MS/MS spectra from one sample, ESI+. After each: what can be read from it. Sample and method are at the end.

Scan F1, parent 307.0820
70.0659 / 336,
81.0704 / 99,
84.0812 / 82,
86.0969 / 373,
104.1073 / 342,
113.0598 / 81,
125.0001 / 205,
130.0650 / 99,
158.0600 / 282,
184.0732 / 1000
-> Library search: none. No confident formula. Low-mass fragments fit 104.1073 C5H14NO+, 86.0969 C5H12N+, 84.0812 C5H10N+, 81.0704 C6H9+, 70.0659 C4H8N+. Often a marker: 104.1073 (choline), 70.0659 (proline immonium); isomers are possible. Eluted at 198 s.

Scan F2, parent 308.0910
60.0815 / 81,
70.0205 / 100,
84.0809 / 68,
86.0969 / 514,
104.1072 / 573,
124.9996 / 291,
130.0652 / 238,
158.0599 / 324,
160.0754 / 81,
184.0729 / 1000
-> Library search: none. Ranked ion formulas (unconfirmed): C10H18N3O6S+ (score 0.24, explains 93%). Low-mass fragments fit 104.1072 C5H14NO+, 86.0969 C5H12N+, 84.0809 C5H10N+, 60.0815 C3H10N+. Often a marker: 104.1072 (choline); isomers are possible. Eluted at 198 s.

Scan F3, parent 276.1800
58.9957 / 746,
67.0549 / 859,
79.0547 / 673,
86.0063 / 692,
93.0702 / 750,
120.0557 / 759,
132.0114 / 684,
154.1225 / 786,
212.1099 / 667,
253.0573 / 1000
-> Composition C13H26NO5+; not identified further. A better scan would help confirm this. Eluted at 198 s.

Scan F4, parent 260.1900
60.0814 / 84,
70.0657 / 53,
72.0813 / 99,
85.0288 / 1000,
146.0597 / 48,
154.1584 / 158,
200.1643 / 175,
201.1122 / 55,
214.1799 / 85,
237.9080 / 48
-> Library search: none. No confident formula. Low-mass fragments fit 154.1584 C10H20N+, 72.0813 C4H10N+, 70.0657 C4H8N+, 60.0814 C3H10N+. Eluted at 198 s.

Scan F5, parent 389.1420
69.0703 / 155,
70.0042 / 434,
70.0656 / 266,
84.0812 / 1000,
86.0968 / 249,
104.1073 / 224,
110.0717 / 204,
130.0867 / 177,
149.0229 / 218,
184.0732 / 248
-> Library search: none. No confident formula. Low-mass fragments fit 104.1073 C5H14NO+, 86.0968 C5H12N+, 84.0812 C5H10N+, 70.0656 C4H8N+, 69.0703 C5H9+. Often a marker: 104.1073 (choline), 84.0812 (lysine or pipecolate immonium), 70.0656 (proline immonium); isomers are possible. Eluted at 198 s.

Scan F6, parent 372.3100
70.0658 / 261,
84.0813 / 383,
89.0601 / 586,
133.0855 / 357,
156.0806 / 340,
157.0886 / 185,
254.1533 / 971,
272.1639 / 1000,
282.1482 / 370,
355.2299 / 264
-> Best ion formula, uncertain: C21H42NO4+. This spectrum alone may not be enough to confirm it. Much of the strong signal is not assigned to this ion. Eluted at 200 s.

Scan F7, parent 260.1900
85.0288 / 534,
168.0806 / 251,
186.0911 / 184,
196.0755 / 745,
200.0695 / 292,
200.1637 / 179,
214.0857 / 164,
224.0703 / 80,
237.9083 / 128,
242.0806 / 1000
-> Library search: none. No confident formula. Eluted at 200 s.

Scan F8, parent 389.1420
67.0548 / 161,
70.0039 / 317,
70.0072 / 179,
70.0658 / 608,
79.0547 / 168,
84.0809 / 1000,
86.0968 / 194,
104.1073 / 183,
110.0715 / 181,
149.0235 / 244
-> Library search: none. No confident formula. Low-mass fragments fit 104.1073 C5H14NO+, 86.0968 C5H12N+, 84.0809 C5H10N+, 79.0547 C6H7+, 70.0658 C4H8N+, 67.0548 C5H7+. Often a marker: 104.1073 (choline), 84.0809 (lysine or pipecolate immonium), 70.0658 (proline immonium); isomers are possible. Eluted at 200 s.

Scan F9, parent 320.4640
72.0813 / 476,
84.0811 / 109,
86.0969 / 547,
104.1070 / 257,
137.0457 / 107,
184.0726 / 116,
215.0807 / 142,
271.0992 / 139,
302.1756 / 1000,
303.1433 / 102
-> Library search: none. No confident formula. Low-mass fragments fit 104.1070 C5H14NO+, 86.0969 C5H12N+, 84.0811 C5H10N+, 72.0813 C4H10N+. Often a marker: 104.1070 (choline); isomers are possible. Eluted at 200 s.

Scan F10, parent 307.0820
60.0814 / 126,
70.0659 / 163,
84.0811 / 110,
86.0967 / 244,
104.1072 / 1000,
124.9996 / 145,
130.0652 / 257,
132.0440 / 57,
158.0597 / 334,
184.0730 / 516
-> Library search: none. No confident formula. Low-mass fragments fit 104.1072 C5H14NO+, 86.0967 C5H12N+, 84.0811 C5H10N+, 70.0659 C4H8N+, 60.0814 C3H10N+. Often a marker: 104.1072 (choline), 70.0659 (proline immonium); isomers are possible. Eluted at 201 s.

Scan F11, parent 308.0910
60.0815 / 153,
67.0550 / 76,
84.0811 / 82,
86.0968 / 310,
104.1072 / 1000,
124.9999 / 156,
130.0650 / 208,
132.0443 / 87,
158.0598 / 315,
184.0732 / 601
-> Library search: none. Ranked ion formulas (unconfirmed): C10H18N3O6S+ (score 0.21, explains 91%). Low-mass fragments fit 104.1072 C5H14NO+, 86.0968 C5H12N+, 84.0811 C5H10N+, 67.0550 C5H7+, 60.0815 C3H10N+. Often a marker: 104.1072 (choline); isomers are possible. Eluted at 201 s.

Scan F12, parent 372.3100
59.0498 / 275 (C3H7O+),
70.0657 / 153 (C4H8N+),
84.0812 / 428 (C5H10N+),
89.0600 / 1000,
103.0756 / 101 (C5H11O2+),
133.0858 / 475,
147.1019 / 161 (C7H15O3+),
177.1119 / 96,
272.1646 / 123,
355.2298 / 306
-> Best ion formula, uncertain: C21H42NO4+. Eluted at 201 s.

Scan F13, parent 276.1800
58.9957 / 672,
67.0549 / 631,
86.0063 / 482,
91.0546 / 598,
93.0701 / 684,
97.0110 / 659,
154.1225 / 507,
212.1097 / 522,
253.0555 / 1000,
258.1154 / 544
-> Composition C13H26NO5+; not identified further. A better scan would help confirm this. Eluted at 201 s.

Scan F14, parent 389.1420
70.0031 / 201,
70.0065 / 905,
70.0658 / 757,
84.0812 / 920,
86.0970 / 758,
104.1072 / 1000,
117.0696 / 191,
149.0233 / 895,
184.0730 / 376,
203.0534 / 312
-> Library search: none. No confident formula. Low-mass fragments fit 104.1072 C5H14NO+, 86.0970 C5H12N+, 84.0812 C5H10N+, 70.0658 C4H8N+. Often a marker: 104.1072 (choline), 84.0812 (lysine or pipecolate immonium), 70.0658 (proline immonium); isomers are possible. Eluted at 201 s.

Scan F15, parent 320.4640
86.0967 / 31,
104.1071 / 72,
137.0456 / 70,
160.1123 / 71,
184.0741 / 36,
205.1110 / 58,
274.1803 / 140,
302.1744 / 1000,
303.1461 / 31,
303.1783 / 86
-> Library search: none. No confident formula. Low-mass fragments fit 104.1071 C5H14NO+. Eluted at 201 s.

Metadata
Species: Papio
MS platform: Q Exactive
Preparation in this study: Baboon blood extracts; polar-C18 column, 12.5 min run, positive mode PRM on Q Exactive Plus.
Material: blood
Method: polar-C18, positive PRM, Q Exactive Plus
Title: Massive UTEP BB Pos PRM 04192019
